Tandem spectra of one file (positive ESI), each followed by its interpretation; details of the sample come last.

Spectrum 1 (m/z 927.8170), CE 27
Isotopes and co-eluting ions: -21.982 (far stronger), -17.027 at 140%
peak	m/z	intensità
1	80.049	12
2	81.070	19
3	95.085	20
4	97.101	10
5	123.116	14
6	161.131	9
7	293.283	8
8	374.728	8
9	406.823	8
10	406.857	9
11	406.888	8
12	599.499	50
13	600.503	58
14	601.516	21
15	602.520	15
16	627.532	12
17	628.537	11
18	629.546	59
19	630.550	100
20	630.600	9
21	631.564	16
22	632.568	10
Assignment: Best ion formula, uncertain: C59H108NO6+. Elutes at 15.4 min.

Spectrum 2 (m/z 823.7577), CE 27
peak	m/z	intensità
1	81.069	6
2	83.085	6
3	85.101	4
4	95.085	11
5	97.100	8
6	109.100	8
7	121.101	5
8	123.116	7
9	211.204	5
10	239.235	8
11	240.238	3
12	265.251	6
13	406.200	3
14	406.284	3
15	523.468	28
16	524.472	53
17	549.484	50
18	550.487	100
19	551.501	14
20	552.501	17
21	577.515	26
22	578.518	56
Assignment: Best ion formula, uncertain: C51H100NO6+. Elutes at 15.4 min.

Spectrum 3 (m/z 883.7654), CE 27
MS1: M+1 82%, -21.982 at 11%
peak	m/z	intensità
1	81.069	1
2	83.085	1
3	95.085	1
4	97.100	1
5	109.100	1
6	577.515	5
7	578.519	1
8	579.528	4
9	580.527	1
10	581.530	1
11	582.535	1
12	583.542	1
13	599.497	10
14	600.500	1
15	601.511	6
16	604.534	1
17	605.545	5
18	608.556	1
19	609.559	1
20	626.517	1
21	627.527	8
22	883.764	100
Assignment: Best ion formula, uncertain: C55H102NaO6+. Elutes at 15.4 min.

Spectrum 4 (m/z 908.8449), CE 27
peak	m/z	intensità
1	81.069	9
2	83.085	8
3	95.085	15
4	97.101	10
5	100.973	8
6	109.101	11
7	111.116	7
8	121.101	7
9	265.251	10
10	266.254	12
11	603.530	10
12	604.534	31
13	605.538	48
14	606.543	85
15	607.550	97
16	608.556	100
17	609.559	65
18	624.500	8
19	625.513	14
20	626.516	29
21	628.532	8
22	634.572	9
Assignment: Low-mass fragments fit 121.101 C9H13+, 111.116 C8H15+, 97.101 C7H13+, 95.085 C7H11+, 83.085 C6H11+. No confident formula. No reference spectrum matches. The spectrum may be mixed. Elutes at 15.4 min.

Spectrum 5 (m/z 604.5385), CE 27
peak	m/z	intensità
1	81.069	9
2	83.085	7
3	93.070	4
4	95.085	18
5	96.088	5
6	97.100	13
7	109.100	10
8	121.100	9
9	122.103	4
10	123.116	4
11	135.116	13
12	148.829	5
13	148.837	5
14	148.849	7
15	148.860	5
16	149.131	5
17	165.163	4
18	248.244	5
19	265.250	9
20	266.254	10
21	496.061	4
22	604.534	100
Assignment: Best ion formula, uncertain: C39H71O4+. Elutes at 15.4 min.

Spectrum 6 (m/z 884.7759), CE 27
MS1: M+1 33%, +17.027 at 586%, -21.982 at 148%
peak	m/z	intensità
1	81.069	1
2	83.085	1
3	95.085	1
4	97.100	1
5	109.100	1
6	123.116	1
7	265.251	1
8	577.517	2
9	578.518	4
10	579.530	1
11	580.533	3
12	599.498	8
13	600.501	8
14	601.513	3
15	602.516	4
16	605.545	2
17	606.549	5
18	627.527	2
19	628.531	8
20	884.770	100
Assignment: Ion formula C56H102NO6+; adduct and structure open. A better scan would help confirm this. Elutes at 15.4 min.
Fragment ions: m/z 884.770 C56H102NO6+ (precursor) | m/z 628.531 C40H70NO4+ | m/z 627.527 C41H71O4+ | m/z 605.545 C39H73O4+ | m/z 602.516 C38H68NO4+ | m/z 601.513 C39H69O4+ | m/z 600.501 C38H66NO4+ | m/z 599.498 C39H67O4+ | m/z 579.530 C37H71O4+ | m/z 577.517 C37H69O4+ | m/z 265.251 C18H33O+ | m/z 123.116 C9H15+ | m/z 109.100 C8H13+ | m/z 97.100 C7H13+ | m/z 95.085 C7H11+ | m/z 83.085 C6H11+ | m/z 81.069 C6H9+

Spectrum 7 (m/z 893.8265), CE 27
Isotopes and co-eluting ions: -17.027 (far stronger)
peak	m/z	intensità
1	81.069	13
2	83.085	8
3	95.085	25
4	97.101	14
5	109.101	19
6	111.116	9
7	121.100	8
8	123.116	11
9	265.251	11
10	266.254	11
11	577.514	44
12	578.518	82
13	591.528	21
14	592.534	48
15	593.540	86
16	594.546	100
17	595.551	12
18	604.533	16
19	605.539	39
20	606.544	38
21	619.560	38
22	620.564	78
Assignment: Ion formula C56H110NO6+; adduct and structure open. Class: Glycerolipids. What was isolated is the M+1 isotope of that ion. Elutes at 15.4 min.

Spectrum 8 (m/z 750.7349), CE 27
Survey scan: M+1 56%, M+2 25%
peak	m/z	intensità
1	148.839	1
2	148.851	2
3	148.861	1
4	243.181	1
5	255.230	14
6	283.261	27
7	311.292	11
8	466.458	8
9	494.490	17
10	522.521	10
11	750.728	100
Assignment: Best ion formula, uncertain: C48H96NO4+. Elutes at 15.4 min.
Fragment ions: m/z 750.728 C48H96NO4+ (precursor) | m/z 522.521 C34H68NO2+ | m/z 494.490 C32H64NO2+ | m/z 466.458 C30H60NO2+ | m/z 311.292 C20H39O2+ | m/z 283.261 C18H35O2+ | m/z 255.230 C16H31O2+

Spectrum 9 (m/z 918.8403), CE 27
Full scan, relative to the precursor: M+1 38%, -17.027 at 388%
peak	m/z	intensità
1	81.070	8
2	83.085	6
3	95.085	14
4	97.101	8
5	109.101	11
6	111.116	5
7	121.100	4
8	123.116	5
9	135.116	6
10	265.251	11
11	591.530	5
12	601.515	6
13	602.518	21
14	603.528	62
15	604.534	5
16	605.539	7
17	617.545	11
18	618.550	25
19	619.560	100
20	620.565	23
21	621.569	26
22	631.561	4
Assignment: Ion formula C58H110NO6+; adduct and structure open. Class: Glycerolipids. What was isolated is the M+2 isotope of that ion. Elutes at 15.4 min.

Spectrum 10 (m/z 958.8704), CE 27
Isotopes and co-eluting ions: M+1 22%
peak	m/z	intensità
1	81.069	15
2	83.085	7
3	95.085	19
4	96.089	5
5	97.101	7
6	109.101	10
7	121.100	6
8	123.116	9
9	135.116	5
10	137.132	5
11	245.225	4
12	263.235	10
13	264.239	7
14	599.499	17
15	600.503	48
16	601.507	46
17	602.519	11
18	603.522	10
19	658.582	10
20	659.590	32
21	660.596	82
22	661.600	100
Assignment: Ion formula C61H116NO6+; adduct and structure open. Class: Glycerolipids. A better scan would help confirm this. Elutes at 15.4 min.
Fragment ions: m/z 659.590 C43H79O4+ | m/z 263.235 C18H31O+ | m/z 245.225 C18H29+ | m/z 137.132 C10H17+ | m/z 135.116 C10H15+ | m/z 123.116 C9H15+ | m/z 121.100 C9H13+ | m/z 109.101 C8H13+ | m/z 97.101 C7H13+ | m/z 95.085 C7H11+ | m/z 83.085 C6H11+ | m/z 81.069 C6H9+

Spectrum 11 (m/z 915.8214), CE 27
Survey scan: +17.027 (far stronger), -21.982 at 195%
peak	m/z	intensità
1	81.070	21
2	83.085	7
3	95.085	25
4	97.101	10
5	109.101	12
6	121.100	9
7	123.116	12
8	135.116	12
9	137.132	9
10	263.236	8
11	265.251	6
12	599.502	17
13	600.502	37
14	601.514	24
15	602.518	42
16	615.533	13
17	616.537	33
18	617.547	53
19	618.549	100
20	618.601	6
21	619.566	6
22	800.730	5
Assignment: Best ion formula, uncertain: C58H108NO6+. Elutes at 15.4 min.

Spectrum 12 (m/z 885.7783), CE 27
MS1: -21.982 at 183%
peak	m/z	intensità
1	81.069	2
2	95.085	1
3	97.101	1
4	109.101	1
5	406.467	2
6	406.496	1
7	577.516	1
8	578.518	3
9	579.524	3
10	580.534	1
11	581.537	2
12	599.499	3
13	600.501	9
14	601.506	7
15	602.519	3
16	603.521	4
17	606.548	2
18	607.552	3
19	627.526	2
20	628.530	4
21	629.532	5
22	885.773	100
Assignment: Best ion formula, uncertain: C56H102NO6+. What was isolated is the M+1 isotope of that ion. Elutes at 15.4 min.

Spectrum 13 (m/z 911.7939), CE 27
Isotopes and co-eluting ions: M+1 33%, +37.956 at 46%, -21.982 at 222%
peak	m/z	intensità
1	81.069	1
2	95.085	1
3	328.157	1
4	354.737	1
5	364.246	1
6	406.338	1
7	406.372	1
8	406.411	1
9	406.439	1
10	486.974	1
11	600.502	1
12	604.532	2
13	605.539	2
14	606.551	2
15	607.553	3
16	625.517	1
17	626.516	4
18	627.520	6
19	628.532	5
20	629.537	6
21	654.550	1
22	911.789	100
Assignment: Best ion formula, uncertain: C57H106NaO6+. Class: Glycerolipids. What was isolated is the M+2 isotope of that ion. Elutes at 15.4 min.

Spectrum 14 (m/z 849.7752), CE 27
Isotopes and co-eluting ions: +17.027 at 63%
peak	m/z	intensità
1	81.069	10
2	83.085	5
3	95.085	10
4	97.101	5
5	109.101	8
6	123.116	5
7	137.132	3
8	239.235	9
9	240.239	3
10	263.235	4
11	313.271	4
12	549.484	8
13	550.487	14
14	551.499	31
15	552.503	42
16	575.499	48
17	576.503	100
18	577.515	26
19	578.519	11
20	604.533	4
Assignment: Best ion formula, uncertain: C53H102NO6+. Elutes at 15.5 min.

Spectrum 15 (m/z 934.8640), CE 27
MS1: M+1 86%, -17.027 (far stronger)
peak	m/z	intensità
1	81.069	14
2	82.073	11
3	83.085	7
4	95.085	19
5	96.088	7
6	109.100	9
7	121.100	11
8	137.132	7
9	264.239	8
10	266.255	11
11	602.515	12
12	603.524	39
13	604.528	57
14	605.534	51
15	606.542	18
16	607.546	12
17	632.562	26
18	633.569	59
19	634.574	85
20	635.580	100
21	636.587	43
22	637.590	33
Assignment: Best ion formula, uncertain: C59H114NO6+. Class: Glycerolipids. What was isolated is the M+2 isotope of that ion. Elutes at 15.5 min.

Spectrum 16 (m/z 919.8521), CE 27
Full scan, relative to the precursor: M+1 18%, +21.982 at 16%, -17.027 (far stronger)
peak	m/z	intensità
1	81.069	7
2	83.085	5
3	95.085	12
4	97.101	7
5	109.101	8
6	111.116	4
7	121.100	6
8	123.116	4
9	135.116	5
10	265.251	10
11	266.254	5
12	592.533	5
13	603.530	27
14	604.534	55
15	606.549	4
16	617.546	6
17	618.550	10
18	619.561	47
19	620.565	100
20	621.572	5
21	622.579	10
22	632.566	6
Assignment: Best ion formula, uncertain: C58H112NO6+. Elutes at 15.5 min.

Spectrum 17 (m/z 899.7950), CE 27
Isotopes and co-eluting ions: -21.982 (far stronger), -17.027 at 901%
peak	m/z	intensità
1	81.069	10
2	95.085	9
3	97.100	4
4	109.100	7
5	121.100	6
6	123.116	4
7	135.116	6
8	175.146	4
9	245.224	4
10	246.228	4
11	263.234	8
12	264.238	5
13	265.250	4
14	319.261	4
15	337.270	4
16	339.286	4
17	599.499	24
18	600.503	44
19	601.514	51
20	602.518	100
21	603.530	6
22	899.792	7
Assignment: Best ion formula, uncertain: C57H104NO6+. Elutes at 15.5 min.

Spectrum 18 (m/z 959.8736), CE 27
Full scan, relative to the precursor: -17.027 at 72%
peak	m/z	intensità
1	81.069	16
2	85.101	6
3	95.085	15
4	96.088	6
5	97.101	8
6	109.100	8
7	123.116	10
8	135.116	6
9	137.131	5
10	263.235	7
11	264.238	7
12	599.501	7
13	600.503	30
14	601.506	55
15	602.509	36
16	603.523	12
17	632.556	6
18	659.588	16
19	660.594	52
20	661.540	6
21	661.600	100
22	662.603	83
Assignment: Best ion formula, uncertain: C61H116NO6+. Class: Glycerolipids. What was isolated is the M+1 isotope of that ion. Elutes at 15.5 min.

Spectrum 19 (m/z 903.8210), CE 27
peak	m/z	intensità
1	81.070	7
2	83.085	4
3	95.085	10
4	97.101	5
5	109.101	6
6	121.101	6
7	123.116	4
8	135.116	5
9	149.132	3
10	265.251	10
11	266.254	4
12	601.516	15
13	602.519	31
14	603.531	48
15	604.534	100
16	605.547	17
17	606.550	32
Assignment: Low-mass fragments fit 121.101 C9H13+, 109.101 C8H13+, 95.085 C7H11+, 81.070 C6H9+. No confident formula. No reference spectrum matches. Elutes at 15.5 min.

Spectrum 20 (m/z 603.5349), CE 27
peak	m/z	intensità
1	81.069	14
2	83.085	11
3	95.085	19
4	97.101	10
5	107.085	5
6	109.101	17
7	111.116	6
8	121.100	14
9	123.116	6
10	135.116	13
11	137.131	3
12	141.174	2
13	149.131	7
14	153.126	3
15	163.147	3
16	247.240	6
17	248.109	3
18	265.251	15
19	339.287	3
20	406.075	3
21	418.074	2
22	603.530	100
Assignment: Ion formula C39H71O4+; adduct and structure open. Class: Glycerolipids. A better scan would help confirm this. Elutes at 15.5 min.
Fragment ions: m/z 603.530 C39H71O4+ (precursor) | m/z 339.287 C21H39O3+ | m/z 265.251 C18H33O+ | m/z 247.240 C18H31+ | m/z 163.147 C12H19+ | m/z 153.126 C10H17O+ | m/z 149.131 C11H17+ | m/z 137.131 C10H17+ | m/z 135.116 C10H15+ | m/z 123.116 C9H15+ | m/z 121.100 C9H13+ | m/z 111.116 C8H15+ | m/z 109.101 C8H13+ | m/z 107.085 C8H11+ | m/z 97.101 C7H13+ | m/z 95.085 C7H11+ | m/z 83.085 C6H11+ | m/z 81.069 C6H9+

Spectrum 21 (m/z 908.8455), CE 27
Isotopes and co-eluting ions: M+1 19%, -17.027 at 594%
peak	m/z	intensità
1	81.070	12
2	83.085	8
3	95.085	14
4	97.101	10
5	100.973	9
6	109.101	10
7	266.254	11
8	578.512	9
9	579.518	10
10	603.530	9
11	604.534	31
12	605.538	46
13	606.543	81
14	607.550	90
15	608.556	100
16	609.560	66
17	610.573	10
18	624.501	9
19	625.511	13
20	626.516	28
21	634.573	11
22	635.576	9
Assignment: Low-mass fragments fit 109.101 C8H13+, 97.101 C7H13+, 95.085 C7H11+, 83.085 C6H11+, 81.070 C6H9+. No confident formula. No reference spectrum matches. Elutes at 15.5 min.

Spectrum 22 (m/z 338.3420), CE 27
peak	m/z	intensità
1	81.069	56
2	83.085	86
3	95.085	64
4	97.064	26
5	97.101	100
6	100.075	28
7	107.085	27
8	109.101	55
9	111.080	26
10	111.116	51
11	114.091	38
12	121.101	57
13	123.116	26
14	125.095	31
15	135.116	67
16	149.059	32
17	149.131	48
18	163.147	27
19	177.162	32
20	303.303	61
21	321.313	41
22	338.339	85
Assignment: Ion C22H44NO+, likely [M+H]+ of C22H43NO; structure open. Class: Fatty Acyls. Elutes at 15.5 min.
Fragment ions: m/z 338.339 C22H44NO+ (precursor) | m/z 321.313 C22H41O+ (loss of NH3) | m/z 303.303 C22H39+ (loss of H2O + NH3) | m/z 177.162 C13H21+ (loss of C9H23NO) | m/z 163.147 C12H19+ (loss of C10H25NO) | m/z 149.131 C11H17+ (loss of C11H27NO) | m/z 135.116 C10H15+ | m/z 125.095 C8H13O+ | m/z 123.116 C9H15+ | m/z 121.101 C9H13+ | m/z 114.091 C6H12NO+ | m/z 111.116 C8H15+ | m/z 111.080 C7H11O+ | m/z 109.101 C8H13+ | m/z 107.085 C8H11+ | m/z 100.075 C5H10NO+ | m/z 97.101 C7H13+ | m/z 97.064 C6H9O+ | m/z 95.085 C7H11+ | m/z 83.085 C6H11+ | m/z 81.069 C6H9+

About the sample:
Sample origin: Helicoverpa armigera
Mass spectrometer: Thermo Fusion Tribrid Orbitrap
Treatment: artificial diet with rCanPI-7 protease inhibitor
Material: whole larvae
Method: positive mode
Time: late response (48 h)
Medium: artificial diet
This injection: sample source: Late
Study: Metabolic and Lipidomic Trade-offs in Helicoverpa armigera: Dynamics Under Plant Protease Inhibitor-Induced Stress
